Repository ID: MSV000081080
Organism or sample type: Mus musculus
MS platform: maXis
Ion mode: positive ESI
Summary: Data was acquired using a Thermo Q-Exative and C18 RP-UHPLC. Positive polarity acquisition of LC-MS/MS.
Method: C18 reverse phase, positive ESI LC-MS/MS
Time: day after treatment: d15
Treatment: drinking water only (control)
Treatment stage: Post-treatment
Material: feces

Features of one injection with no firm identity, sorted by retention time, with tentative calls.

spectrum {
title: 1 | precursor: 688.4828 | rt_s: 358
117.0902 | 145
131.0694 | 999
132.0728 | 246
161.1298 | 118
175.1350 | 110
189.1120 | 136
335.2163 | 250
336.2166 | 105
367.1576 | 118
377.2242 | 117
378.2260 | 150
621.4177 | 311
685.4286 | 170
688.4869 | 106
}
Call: Best ion formula, uncertain: C33H70NO13+.
Peak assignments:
117.0902 = C6H13O2+
131.0694 = C6H11O3+
175.1350 = C12H17N+•
189.1120 = C9H17O4+
336.2166 = C19H30NO4+
367.1576 = C15H27O10+
378.2260 = C21H32NO5+
621.4177 = C32H61O11+ loss of CH9NO2
688.4869 = C33H70NO13+ (precursor)

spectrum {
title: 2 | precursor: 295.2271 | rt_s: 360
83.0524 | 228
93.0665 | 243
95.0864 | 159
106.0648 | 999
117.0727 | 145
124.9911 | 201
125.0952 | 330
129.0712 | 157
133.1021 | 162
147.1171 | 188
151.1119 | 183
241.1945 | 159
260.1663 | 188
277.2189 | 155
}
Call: Best ion formula, uncertain: C18H31O3+. Some main peaks are unassigned, so the spectrum may be mixed.

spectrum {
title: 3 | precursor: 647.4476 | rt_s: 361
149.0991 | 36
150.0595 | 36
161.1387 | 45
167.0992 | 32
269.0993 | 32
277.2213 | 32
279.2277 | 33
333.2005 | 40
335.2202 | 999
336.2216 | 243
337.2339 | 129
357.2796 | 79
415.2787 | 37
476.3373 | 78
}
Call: Best ion formula, uncertain: C36H64NaO8+.
Peak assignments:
337.2339 = C18H34NaO4+
357.2796 = C24H37O2+

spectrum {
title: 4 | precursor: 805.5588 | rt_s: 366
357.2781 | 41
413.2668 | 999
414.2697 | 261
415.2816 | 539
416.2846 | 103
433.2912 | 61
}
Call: Tentatively CC(CCC(=O)O)C1CCC2C3C(O)CC4CC(OC(=O)CCC(C)C5CCC6C7C(O)CC8CC(O)CCC8(C)C7CC(O)C56C)CCC4(C)C3CCC12C or a related isomer (C48H78O8, [M+Na]+). Another ion of the same compound would help confirm this.

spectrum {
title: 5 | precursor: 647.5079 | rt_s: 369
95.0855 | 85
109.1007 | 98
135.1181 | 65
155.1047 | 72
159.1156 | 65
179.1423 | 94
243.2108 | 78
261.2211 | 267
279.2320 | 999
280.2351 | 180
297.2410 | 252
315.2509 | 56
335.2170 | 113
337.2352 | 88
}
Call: Best ion formula, uncertain: C36H71O9+.
Peak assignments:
95.0855 = C7H11+
109.1007 = C8H13+
179.1423 = C12H19O+
243.2108 = C18H27+
261.2211 = C18H29O+
279.2320 = C18H31O2+
297.2410 = C18H33O3+
315.2509 = C18H35O4+
337.2352 = C20H33O4+

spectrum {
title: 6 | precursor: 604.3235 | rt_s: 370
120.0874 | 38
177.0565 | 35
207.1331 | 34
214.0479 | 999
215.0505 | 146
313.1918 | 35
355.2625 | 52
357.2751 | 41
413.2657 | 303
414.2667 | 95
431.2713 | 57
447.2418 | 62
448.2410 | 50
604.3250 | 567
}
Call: Best ion formula, uncertain: C34H47NNaO7+.
Possible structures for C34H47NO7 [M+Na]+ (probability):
CC(CCC(=O)O)C1CCC2C3C(O)CC4CC(OC(=O)CC5C(=O)Nc6ccccc65)CCC4(C)C3CC(O)C12C (in silico): 0.23
other: 0.77
Peak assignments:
214.0479 = C10H9NNaO3+
357.2751 = C22H38NaO2+
604.3250 = C34H47NNaO7+ (precursor)

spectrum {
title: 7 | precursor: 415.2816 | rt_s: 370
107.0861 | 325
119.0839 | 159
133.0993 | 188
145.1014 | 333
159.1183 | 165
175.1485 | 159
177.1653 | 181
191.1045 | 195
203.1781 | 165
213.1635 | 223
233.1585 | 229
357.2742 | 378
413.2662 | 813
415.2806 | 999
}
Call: Best ion formula, uncertain: C24H40NaO4+.
Possible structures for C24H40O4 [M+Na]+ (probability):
Deoxycholic acid, CC(CCC(=O)O)C1CCC2C3CCC4CC(O)CCC4(C)C3CC(O)C12C: 0.08
ChenoDeoxyCholic acid, CC(CCC(=O)O)C1CCC2C3C(O)CC4CC(O)CCC4(C)C3CCC12C: 0.05
other: 0.87
Peak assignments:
107.0861 = C8H11+
145.1014 = C11H13+
175.1485 = C13H19+
191.1045 = C10H16NaO2+
213.1635 = C16H21+
357.2742 = C22H38NaO2+ loss of C2H2O2
415.2806 = C24H40NaO4+ (precursor)

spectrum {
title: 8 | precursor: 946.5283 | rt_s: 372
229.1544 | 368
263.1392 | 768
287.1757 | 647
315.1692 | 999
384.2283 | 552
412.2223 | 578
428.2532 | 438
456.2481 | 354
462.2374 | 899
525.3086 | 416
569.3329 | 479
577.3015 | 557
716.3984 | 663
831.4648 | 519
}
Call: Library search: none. No formula scored well.

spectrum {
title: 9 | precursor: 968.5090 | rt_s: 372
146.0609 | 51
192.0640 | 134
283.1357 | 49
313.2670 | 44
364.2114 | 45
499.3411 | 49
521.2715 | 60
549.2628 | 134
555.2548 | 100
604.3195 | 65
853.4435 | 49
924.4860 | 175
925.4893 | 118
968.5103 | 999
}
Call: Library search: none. No formula scored well.

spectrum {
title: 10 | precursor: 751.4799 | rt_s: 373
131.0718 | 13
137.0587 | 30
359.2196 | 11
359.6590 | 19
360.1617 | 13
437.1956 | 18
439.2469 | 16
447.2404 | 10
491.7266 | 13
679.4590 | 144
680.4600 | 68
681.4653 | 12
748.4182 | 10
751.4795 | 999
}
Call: Best ion formula, uncertain: C36H72NaO14+. Another ion of the same compound would help confirm this.
Peak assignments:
137.0587 = C8H9O2+
447.2404 = C18H39O12+
751.4795 = C36H72NaO14+ (precursor)

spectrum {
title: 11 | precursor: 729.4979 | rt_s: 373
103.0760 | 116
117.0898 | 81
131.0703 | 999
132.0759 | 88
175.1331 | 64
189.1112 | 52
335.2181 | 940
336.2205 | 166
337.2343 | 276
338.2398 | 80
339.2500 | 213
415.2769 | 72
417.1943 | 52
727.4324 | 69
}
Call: Best ion formula, uncertain: C36H73O14+. A better scan would help confirm this.

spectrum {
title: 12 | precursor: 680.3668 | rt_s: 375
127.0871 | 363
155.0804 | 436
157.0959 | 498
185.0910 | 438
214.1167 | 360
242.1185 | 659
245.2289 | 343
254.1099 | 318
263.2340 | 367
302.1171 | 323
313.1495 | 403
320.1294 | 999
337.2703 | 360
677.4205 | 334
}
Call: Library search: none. No formula scored well. Fragments with one fitting formula: 127.0871 C6H11N2O+.

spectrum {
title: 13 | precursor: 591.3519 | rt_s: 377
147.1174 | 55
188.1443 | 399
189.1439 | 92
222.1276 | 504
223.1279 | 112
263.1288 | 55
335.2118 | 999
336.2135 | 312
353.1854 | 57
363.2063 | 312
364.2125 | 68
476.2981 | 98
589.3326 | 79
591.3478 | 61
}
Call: Best ion formula, uncertain: C34H47N4O5+.
Peak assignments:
147.1174 = C11H15+
188.1443 = C13H18N+
222.1276 = C16H16N+
223.1279 = C8H19N2O5+
335.2118 = C22H27N2O+
353.1854 = C21H25N2O3+
363.2063 = C23H27N2O2+
591.3478 = C34H47N4O5+ (precursor)

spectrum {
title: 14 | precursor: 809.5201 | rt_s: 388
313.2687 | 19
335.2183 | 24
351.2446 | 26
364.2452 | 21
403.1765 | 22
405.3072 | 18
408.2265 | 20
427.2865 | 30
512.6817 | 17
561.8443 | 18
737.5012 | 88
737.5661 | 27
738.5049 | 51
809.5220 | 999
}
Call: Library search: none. No formula scored well.

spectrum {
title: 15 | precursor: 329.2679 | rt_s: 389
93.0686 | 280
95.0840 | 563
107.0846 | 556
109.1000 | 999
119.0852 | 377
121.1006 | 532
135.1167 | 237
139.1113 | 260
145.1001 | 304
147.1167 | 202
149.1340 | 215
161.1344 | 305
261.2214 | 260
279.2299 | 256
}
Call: The ion is C19H37O4+.
Peak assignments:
107.0846 = C8H11+
119.0852 = C9H11+
121.1006 = C9H13+
135.1167 = C10H15+
139.1113 = C9H15O+
145.1001 = C11H13+
147.1167 = C11H15+
261.2214 = C18H29O+ loss of CH8O3
279.2299 = C18H31O2+ loss of CH6O2

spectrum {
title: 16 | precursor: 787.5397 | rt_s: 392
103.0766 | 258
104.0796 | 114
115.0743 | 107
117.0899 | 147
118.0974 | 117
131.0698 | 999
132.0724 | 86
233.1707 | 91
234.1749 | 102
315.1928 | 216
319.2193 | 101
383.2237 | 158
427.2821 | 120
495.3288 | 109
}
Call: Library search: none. No formula scored well. Fragments with one fitting formula: 118.0974 C4H12N3O+.

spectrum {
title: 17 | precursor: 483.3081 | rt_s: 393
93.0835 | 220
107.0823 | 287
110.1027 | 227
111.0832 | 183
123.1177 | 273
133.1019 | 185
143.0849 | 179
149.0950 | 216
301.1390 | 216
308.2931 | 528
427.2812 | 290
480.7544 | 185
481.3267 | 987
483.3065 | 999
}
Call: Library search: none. No formula scored well. Fragments with one fitting formula: 143.0849 C11H11+, 133.1019 C10H13+, 123.1177 C9H15+.

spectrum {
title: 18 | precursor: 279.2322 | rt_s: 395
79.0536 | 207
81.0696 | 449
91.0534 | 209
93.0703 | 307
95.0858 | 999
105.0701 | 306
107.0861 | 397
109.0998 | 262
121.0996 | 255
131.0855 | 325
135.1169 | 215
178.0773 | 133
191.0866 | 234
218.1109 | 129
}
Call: Probably FA 18:3, C18H30O2, as [M+H]+.
Peak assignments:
79.0536 = C6H7+
81.0696 = C6H9+
91.0534 = C7H7+
93.0703 = C7H9+
95.0858 = C7H11+
105.0701 = C8H9+
107.0861 = C8H11+
131.0855 = C10H11+
135.1169 = C10H15+

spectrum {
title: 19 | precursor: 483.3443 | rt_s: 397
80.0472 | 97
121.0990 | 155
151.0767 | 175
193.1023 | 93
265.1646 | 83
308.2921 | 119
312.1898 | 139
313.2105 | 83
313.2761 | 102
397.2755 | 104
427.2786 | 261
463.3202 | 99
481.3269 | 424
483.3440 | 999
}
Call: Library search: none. No formula scored well.

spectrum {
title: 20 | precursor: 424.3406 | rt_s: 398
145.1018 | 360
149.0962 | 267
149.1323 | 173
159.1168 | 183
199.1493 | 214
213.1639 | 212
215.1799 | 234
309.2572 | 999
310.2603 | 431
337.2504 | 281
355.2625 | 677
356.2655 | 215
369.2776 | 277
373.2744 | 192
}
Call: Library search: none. No formula scored well. Fragments with one fitting formula: 159.1168 C12H15+, 149.1323 C11H17+, 145.1018 C11H13+.

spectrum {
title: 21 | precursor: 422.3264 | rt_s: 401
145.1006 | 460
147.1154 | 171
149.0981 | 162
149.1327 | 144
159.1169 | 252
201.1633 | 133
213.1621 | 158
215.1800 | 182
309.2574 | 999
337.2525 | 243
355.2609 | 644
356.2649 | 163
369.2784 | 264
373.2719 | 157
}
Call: Likely methyl (3alpha)-3-hydroxy-12-oxocholan-24-oate, COC(=O)CCC(C)C1CCC2C3CCC4CC(O)CCC4(C)C3CC(=O)C12C or a close isomer (C25H40O4, [M+NH4]+). Class: Steroids and steroid derivatives.
Possible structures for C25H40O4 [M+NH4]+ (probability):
methyl (3alpha)-3-hydroxy-12-oxocholan-24-oate, COC(=O)CCC(C)C1CCC2C3CCC4CC(O)CCC4(C)C3CC(=O)C12C: 0.26
COC1CCC2(C)C(CCC3C2CC(=O)C2(C)C(C(C)CCC(=O)O)CCC32)C1: 0.16
COC(=O)CCC(C)C1CCC2C3CCC4CCCCC4(C)C3C(O)C(=O)C12C: 0.04
other: 0.54
Peak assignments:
145.1006 = C11H13+
149.1327 = C11H17+
159.1169 = C12H15+
201.1633 = C15H21+
215.1800 = C16H23+
309.2574 = C23H33+
337.2525 = C24H33O+ loss of CH11NO3
355.2609 = C24H35O2+ loss of CH9NO2
369.2784 = C25H37O2+ loss of 2 H2O + NH3
373.2719 = C24H37O3+ loss of CH7NO

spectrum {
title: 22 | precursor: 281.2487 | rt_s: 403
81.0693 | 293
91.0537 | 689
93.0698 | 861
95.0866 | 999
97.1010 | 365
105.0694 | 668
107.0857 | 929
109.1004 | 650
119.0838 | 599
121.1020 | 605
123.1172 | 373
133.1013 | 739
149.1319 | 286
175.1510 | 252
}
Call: The ion is C18H33O2+. Class: Fatty Acyls.
Peak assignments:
81.0693 = C6H9+
91.0537 = C7H7+
93.0698 = C7H9+
97.1010 = C7H13+
105.0694 = C8H9+
107.0857 = C8H11+
109.1004 = C8H13+
121.1020 = C9H13+
123.1172 = C9H15+
133.1013 = C10H13+
149.1319 = C11H17+

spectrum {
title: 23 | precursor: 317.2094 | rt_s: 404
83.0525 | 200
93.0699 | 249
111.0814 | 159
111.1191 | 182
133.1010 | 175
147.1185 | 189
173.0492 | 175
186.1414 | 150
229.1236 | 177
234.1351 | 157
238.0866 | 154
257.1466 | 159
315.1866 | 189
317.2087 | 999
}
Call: Best ion formula, uncertain: C18H30NaO3+. A better scan would help confirm this. Some main peaks are unassigned, so the spectrum may be mixed.

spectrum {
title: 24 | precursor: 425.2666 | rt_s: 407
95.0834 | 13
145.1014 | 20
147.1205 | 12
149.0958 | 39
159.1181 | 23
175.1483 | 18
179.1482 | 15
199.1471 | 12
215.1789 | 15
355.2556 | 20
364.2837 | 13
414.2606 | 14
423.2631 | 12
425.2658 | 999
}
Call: Best ion formula, uncertain: C25H38NaO4+. A better scan would help confirm this.

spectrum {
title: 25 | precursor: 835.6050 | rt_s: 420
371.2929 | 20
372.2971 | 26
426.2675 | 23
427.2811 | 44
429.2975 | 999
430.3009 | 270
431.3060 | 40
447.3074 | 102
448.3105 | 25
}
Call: Best ion formula, uncertain: C50H84NaO8+. Class: Steroids and steroid derivatives.
Peak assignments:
427.2811 = C25H40NaO4+

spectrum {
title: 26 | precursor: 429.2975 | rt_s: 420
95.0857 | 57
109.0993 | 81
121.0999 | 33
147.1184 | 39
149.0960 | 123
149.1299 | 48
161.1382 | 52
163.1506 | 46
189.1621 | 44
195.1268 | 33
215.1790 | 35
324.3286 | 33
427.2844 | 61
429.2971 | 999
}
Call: Best ion formula, uncertain: C27H41O4+. A better scan would help confirm this.

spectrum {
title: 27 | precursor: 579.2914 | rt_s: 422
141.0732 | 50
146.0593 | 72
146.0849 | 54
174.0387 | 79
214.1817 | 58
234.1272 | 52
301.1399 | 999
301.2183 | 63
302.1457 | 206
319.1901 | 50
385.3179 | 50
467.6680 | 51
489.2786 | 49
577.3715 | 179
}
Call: Best ion formula, uncertain: C32H44NaO8+. A better scan would help confirm this.
Peak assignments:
301.1399 = C16H22NaO4+
319.1901 = C19H27O4+

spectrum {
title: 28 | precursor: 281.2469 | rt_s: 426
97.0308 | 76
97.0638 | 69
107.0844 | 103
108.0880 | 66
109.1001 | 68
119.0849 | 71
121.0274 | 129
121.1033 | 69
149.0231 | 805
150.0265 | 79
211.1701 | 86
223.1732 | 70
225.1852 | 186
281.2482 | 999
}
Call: Best ion formula, uncertain: C18H33O2+.

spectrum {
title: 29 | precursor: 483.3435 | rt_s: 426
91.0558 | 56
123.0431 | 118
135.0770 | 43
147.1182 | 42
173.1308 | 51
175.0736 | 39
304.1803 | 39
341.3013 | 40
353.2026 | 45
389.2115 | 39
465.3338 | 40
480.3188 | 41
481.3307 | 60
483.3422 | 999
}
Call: Best ion formula, uncertain: C29H48NaO4+.
